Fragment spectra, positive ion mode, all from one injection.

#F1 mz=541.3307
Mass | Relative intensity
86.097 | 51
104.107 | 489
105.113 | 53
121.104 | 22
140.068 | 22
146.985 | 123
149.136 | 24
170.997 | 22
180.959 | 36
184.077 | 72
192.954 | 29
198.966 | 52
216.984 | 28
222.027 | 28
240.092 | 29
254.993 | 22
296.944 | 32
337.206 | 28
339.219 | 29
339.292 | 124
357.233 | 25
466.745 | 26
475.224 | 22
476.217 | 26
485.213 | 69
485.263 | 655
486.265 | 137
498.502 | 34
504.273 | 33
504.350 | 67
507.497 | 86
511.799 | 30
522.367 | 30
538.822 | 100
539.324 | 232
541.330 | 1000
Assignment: Small ions: 105.113 C3H13N4+, 104.107 C5H14NO+. Possible markers: 104.107 (choline). Eluted at 450 s.

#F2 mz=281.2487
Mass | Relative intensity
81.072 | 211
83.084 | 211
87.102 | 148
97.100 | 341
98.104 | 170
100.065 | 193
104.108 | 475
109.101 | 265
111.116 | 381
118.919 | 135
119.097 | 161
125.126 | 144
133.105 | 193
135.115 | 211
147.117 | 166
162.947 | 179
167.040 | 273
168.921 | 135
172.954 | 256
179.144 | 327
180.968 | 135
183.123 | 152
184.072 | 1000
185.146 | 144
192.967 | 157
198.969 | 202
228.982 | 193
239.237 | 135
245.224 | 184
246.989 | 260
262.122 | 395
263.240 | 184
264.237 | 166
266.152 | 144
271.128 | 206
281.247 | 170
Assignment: Small ions: 111.116 C8H15+, 109.101 C8H13+. Eluted at 451 s.

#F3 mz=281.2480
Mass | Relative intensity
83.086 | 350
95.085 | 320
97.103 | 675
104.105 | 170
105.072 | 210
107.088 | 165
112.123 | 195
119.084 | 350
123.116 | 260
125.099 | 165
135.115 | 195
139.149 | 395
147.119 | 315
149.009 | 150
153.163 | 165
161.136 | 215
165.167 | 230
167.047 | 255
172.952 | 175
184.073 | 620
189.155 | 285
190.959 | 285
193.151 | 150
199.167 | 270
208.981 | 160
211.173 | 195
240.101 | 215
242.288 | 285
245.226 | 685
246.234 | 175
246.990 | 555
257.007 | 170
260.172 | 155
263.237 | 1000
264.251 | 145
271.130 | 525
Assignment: Precursor loses H2O to 263.237, 2 H2O to 245.226. Small ions: 123.116 C9H15+, 95.085 C7H11+. Eluted at 453 s.

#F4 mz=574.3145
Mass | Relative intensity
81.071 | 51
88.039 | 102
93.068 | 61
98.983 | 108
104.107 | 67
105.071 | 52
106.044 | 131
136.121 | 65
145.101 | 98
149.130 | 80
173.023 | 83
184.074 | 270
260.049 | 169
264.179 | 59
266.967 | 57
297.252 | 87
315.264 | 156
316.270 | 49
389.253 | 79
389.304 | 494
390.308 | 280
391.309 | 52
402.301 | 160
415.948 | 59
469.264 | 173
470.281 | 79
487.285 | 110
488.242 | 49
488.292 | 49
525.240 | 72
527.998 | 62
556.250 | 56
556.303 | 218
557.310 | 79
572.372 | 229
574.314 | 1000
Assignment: Probably LPS 22:4, C28H48NO9P, as [M+H]+. Eluted at 453 s.

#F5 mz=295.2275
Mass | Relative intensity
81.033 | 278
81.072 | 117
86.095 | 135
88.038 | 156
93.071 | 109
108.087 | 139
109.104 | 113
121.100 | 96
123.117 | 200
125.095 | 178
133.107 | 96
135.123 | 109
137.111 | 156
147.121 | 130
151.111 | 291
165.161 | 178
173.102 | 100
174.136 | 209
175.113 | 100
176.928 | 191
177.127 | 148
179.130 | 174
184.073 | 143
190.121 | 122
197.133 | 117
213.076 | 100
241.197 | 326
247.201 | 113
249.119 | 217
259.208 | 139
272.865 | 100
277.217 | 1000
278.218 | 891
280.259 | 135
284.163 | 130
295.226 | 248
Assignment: Precursor loses H2O to 277.217, 3 H2O to 241.197. Small ions: 123.117 C9H15+. Eluted at 454 s.

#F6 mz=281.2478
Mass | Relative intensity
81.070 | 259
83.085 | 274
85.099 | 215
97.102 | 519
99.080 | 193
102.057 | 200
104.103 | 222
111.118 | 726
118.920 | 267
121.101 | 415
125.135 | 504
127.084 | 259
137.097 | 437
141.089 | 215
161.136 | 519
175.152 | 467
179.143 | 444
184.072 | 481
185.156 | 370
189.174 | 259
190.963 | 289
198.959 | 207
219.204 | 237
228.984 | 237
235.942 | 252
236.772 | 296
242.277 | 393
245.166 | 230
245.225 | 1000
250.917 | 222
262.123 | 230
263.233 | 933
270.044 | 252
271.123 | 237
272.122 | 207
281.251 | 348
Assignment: Small ions: 137.097 C9H13O+, 121.101 C9H13+, 97.102 C7H13+, 83.085 C6H11+, 81.070 C6H9+. Eluted at 455 s.

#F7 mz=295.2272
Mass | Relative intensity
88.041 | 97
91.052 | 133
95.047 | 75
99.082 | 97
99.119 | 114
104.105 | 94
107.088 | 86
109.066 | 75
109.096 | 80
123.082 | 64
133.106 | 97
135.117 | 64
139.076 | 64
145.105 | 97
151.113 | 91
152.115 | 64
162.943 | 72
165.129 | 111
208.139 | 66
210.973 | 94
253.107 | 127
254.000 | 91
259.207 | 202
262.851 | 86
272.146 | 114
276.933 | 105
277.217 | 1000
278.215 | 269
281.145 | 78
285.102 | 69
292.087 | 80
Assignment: Ion C18H31O3+, likely [M+H]+ of C18H30O3; structure open. Eluted at 455 s.

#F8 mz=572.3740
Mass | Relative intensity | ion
104.107 | 176 | C5H14NO+
125.002 | 65 | 
155.009 | 26 | 
184.074 | 876 | C5H15NO4P+
185.081 | 32 | 
258.112 | 46 | C15H16NO3+
365.305 | 29 | 
389.314 | 53 | 
390.310 | 32 | 
523.240 | 80 | 
526.508 | 36 | 
554.343 | 48 | 
557.307 | 31 | 
570.352 | 125 | 
572.372 | 1000 | C30H55NO7P+ precursor
Assignment: Tentative composition C30H55NO7P+. Likely class: Glycerophospholipids. Eluted at 456 s.

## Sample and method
Organism: Mus musculus
MS platform: Bruker impact HD (Q-TOF)
Preparation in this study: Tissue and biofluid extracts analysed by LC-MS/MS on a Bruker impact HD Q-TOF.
Run details: time: embryonic day 17.5; material: maternal small intestine; treatment: poly(I:C) (maternal immune stimulation)
Project: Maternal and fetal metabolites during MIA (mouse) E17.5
